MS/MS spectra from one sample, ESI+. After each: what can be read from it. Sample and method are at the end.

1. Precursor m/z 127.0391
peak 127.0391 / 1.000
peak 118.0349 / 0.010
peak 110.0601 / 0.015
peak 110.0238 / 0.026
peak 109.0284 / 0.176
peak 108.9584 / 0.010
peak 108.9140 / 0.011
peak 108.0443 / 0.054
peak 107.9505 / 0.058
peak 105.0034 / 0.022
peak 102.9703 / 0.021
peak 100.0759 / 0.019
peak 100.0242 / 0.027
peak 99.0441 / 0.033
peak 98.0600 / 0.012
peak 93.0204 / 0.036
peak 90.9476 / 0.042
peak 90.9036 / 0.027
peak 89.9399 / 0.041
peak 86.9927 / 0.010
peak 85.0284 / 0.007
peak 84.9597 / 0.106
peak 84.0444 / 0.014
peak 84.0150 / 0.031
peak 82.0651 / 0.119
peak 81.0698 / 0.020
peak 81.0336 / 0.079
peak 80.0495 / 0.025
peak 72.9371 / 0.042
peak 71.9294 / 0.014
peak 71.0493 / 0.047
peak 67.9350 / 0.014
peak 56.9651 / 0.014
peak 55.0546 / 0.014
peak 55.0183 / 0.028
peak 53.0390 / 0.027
Tentative composition C6H7O3+. It comes off at 1.2 min.

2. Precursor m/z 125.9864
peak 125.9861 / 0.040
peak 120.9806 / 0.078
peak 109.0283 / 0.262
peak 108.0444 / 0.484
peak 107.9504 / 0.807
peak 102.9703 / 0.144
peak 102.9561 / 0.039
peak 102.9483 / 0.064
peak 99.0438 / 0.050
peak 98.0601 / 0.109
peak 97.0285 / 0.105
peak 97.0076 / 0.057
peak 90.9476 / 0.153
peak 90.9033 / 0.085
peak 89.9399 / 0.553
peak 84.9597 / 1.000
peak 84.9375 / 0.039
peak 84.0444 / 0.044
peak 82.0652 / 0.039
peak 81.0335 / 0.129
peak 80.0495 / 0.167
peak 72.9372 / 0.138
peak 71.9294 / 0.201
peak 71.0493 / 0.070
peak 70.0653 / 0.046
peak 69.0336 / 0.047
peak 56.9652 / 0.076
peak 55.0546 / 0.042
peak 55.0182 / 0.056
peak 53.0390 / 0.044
Likely inorganic or metal-containing ion. (p = 0.80). It comes off at 1.2 min.

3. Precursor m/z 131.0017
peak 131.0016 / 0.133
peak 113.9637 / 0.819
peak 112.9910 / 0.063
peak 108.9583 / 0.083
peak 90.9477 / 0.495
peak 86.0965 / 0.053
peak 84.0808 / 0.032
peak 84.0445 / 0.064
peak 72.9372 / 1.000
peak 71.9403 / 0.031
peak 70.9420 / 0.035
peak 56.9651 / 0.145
Likely inorganic or metal-containing ion. (p = 0.80). It comes off at 1.2 min.

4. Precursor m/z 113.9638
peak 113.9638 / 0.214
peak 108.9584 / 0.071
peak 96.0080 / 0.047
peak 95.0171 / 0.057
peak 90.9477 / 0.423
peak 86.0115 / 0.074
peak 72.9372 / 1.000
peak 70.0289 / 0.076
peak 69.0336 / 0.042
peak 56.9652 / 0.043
Reads as iron adduct ion (FeC2H4NO+). (p = 0.97). It comes off at 1.2 min.

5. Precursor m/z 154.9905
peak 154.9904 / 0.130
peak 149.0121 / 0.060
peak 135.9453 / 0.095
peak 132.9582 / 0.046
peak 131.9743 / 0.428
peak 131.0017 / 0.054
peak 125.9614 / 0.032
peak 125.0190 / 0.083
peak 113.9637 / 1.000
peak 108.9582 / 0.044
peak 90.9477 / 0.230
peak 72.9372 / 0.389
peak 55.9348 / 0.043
Likely inorganic or metal-containing ion. (p = 0.80). It comes off at 1.2 min.

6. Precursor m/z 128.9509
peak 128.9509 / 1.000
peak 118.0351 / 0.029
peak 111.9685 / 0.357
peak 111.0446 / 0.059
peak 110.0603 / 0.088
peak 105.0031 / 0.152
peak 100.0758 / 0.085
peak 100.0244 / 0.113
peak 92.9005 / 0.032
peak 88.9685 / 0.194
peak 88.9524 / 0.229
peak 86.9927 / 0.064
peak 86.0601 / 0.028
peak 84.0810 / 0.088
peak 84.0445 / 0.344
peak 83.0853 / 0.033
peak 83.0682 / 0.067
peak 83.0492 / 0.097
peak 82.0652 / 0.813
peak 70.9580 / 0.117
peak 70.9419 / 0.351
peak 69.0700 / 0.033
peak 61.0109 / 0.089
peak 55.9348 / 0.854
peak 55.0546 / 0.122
Reads as iron adduct ion (FeC2H3NO2+). (p = 0.97). It comes off at 1.2 min.

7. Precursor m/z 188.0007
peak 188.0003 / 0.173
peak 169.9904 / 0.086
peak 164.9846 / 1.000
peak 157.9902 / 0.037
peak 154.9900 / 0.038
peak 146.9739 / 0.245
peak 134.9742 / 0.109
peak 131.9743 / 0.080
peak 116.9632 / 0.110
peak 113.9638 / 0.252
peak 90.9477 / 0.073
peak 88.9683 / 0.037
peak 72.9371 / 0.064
Likely inorganic or metal-containing ion. (p = 0.80). It comes off at 1.1 min.

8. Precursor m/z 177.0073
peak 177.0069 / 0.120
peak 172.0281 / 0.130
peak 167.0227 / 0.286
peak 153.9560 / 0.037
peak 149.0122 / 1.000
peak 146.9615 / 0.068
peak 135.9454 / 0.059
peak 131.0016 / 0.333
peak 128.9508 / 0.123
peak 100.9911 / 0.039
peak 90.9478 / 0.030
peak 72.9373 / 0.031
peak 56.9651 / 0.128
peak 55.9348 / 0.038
Likely metal adduct ion. (p = 0.88). It comes off at 1.2 min.

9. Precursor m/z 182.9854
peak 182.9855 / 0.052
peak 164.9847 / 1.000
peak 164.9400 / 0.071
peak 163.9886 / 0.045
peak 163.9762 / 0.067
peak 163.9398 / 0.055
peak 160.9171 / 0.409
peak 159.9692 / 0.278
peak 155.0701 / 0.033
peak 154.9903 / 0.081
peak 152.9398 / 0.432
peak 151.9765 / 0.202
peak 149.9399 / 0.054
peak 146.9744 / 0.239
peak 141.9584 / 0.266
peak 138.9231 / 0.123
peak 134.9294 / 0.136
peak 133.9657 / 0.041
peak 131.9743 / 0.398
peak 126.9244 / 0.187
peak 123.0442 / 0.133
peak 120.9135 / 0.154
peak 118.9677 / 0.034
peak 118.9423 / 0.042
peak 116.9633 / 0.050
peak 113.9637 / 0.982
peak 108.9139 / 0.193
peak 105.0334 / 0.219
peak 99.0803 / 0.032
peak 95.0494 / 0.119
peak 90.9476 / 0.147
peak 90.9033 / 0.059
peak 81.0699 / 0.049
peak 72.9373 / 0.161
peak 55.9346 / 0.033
Likely inorganic or metal-containing ion. (p = 0.80). It comes off at 1.2 min.

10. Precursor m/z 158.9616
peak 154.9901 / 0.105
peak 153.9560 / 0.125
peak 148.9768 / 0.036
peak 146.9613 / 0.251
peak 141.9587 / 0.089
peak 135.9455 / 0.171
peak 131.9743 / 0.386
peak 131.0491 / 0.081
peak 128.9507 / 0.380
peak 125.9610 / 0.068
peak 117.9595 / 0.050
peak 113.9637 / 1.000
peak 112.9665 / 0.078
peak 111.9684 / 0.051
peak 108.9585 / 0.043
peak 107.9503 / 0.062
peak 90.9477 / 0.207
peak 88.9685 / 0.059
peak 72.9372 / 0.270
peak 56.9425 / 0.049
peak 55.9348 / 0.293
Likely inorganic or metal-containing ion. (p = 0.80). It comes off at 1.2 min.

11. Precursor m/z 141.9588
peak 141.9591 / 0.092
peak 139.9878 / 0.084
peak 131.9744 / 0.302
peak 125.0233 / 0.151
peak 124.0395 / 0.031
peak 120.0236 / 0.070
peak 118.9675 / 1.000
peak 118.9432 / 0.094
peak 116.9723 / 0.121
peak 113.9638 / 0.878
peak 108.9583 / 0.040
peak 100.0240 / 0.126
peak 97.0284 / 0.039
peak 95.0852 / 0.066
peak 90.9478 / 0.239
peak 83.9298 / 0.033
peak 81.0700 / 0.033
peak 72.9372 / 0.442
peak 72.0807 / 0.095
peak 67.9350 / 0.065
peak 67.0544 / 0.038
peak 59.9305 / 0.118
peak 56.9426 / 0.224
Likely inorganic or metal-containing ion. (p = 0.80). It comes off at 1.2 min.

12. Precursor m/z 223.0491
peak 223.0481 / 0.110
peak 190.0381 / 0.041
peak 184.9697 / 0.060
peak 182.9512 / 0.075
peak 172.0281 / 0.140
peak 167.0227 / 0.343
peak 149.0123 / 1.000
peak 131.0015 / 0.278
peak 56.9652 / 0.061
Reads as calcium adduct ion (CaC6H15O6+). (p = 0.86). It comes off at 1.2 min.

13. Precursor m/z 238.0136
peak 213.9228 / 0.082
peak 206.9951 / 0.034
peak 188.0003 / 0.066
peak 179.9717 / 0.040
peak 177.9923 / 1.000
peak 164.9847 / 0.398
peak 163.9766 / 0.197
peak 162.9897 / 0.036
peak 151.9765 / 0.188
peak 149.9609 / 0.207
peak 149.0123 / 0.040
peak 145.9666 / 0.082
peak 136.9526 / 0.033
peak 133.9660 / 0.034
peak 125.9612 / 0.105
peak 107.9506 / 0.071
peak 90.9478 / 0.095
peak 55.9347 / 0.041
Likely inorganic or metal-containing ion. (p = 0.80). It comes off at 1.2 min.

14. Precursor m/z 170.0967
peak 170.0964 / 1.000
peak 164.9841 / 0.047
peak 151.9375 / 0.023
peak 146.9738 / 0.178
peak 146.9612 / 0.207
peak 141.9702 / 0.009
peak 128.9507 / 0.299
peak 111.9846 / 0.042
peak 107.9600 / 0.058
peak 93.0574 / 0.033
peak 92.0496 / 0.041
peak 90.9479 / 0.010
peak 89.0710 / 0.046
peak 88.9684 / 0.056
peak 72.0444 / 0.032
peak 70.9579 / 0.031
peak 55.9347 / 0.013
Tentative composition C12H12N+. It comes off at 1.2 min.

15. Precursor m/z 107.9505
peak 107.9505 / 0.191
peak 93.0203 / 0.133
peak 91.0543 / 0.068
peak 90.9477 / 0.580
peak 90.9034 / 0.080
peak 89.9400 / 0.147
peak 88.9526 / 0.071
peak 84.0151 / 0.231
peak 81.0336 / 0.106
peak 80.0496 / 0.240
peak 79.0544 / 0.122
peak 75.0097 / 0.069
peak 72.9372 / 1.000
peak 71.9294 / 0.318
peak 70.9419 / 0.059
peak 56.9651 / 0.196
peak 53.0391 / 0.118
Likely inorganic or metal-containing ion. (p = 0.80). It comes off at 1.2 min.

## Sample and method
Acquired on: Q Exactive
Study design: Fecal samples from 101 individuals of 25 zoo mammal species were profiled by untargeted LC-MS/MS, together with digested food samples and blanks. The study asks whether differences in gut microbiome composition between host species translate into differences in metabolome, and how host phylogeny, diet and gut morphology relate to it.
Method: LC-MS/MS, Q Exactive, DDA
Run type: blank
Data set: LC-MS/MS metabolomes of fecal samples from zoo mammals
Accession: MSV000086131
